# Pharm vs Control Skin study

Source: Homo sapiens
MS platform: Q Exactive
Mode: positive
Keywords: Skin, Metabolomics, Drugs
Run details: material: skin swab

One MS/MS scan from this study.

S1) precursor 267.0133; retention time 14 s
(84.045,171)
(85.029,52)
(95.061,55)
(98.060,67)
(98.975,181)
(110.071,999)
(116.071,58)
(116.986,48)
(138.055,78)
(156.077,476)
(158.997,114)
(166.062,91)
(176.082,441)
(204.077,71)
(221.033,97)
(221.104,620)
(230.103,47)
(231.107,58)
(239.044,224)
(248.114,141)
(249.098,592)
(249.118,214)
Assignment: Formula: undetermined. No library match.
